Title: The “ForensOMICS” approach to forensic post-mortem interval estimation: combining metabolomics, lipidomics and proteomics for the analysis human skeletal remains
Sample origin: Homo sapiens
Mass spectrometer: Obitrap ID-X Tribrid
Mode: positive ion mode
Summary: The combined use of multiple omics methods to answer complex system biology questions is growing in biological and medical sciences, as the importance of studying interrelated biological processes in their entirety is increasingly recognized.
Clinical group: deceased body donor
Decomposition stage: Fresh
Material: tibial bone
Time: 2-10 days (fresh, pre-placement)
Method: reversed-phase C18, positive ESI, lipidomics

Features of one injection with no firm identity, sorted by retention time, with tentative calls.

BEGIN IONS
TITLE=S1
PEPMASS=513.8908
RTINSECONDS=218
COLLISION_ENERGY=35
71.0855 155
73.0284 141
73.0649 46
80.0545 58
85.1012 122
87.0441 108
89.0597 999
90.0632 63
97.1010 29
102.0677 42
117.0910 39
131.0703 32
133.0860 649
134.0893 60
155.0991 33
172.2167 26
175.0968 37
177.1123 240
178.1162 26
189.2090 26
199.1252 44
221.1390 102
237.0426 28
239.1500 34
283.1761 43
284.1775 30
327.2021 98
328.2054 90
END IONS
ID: Small ions: 89.0597 C4H9O2+, 87.0441 C4H7O2+, 85.1012 C6H13+, 73.0284 C3H5O2+, 71.0855 C5H11+. Formula: undetermined. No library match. The spectrum may be mixed.

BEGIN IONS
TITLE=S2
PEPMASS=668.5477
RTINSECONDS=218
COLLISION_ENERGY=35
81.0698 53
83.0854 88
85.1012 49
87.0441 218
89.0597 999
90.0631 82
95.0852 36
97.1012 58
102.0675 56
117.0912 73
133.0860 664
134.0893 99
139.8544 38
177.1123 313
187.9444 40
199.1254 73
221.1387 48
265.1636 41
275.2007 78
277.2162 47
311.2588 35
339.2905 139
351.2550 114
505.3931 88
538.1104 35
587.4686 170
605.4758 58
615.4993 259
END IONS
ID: Ion C39H74NO7+, likely [M+NH4]+ of C39H70O7; structure open. Confidence 0.84. The spectrum may be mixed.
Annotated peaks: 615.4993 = C39H67O5+ (2 H2O + NH3 lost) | 605.4758 = C37H65O6+ (C2H9NO lost) | 587.4686 = C37H63O5+ (C2H11NO2 lost) | 351.2550 = C24H33NO+• | 339.2905 = C21H39O3+ | 277.2162 = C18H29O2+ | 275.2007 = C18H27O2+ | 265.1636 = C12H25O6+ | 117.0912 = C6H13O2+ | 97.1012 = C7H13+ | 87.0441 = C4H7O2+ | 85.1012 = C6H13+ | 83.0854 = C6H11+ | 81.0698 = C6H9+

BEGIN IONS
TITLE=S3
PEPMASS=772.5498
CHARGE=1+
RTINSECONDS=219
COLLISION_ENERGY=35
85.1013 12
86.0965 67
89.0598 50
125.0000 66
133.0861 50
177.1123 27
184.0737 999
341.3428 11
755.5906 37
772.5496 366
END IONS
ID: Probably PC 34:3;O, C42H78NO9P, as [M+H]+. Confidence 0.86.
Annotated peaks: 772.5496 = C42H79NO9P+ precursor | 184.0737 = C5H15NO4P+ | 125.0000 = C2H6O4P+ | 86.0965 = C5H12N+

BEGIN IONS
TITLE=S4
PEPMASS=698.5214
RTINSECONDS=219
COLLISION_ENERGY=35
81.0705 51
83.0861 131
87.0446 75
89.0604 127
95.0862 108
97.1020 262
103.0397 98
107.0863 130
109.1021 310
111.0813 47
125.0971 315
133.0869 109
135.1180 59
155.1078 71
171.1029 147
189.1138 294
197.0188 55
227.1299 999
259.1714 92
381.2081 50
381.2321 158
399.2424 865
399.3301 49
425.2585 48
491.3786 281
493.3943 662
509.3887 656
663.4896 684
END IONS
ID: Ion formula probably C39H72NO9+.

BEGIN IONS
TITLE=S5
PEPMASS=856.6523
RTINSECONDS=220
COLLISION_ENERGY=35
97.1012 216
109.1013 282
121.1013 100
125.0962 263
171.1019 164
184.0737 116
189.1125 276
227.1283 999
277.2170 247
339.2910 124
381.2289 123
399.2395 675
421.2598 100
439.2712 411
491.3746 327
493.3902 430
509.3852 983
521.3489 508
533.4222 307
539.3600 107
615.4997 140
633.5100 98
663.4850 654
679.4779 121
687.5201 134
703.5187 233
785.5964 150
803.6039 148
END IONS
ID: Ion formula probably C48H90NO11+. Confidence 0.66.
Annotated peaks: 803.6039 = C48H83O9+ (2 H2O + NH3 lost) | 785.5964 = C48H81O8+ (H9NO3 lost) | 633.5100 = C39H69O6+ | 539.3600 = C30H51O8+ | 533.4222 = C33H57O5+ | 509.3852 = C30H53O6+ | 493.3902 = C30H53O5+ | 491.3746 = C30H51O5+ | 421.2598 = C24H37O6+ | 399.2395 = C21H35O7+ | 381.2289 = C21H33O6+ | 339.2910 = C21H39O3+ | 277.2170 = C18H29O2+ | 227.1283 = C12H19O4+ | 189.1125 = C9H17O4+ | 184.0737 = C9H12O4+• | 171.1019 = C9H15O3+ | 125.0962 = C8H13O+ | 121.1013 = C9H13+ | 109.1013 = C8H13+ | 97.1012 = C7H13+

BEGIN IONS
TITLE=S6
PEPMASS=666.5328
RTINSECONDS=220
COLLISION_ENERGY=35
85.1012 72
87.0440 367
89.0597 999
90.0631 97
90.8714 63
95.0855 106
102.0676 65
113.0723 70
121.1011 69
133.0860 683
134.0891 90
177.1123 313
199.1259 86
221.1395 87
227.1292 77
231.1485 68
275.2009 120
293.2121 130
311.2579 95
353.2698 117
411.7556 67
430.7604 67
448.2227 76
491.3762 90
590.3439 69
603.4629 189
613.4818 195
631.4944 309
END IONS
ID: Ion formula probably C39H72NO7+. The spectrum may be mixed.
Annotated peaks: 631.4944 = C39H67O6+ (H2O + NH3 lost) | 613.4818 = C39H65O5+ (2 H2O + NH3 lost) | 603.4629 = C37H63O6+ (C2H9NO lost) | 353.2698 = C21H37O4+ | 311.2579 = C19H35O3+ | 293.2121 = C18H29O3+ | 275.2009 = C18H27O2+ | 121.1011 = C9H13+ | 95.0855 = C7H11+ | 87.0440 = C4H7O2+ | 85.1012 = C6H13+

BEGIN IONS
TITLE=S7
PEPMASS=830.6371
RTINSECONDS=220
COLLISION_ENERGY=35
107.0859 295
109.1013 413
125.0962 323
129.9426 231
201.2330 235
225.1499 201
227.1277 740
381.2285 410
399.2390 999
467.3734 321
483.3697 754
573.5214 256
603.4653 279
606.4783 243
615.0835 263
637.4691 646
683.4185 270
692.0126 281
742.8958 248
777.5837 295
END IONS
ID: Small ions: 125.0962 C8H13O+, 109.1013 C8H13+, 107.0859 C8H11+. Formula: undetermined. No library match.

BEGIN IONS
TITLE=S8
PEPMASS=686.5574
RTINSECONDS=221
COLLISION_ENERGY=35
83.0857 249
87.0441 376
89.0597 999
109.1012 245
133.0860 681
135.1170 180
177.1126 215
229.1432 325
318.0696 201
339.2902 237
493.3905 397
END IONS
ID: Ion formula probably C39H76NO8+. Another ion of the same compound would help confirm this. Confidence 0.66. The spectrum may be mixed.
Annotated peaks: 339.2902 = C21H39O3+ | 229.1432 = C12H21O4+ | 135.1170 = C10H15+ | 109.1012 = C8H13+ | 87.0441 = C4H7O2+ | 83.0857 = C6H11+
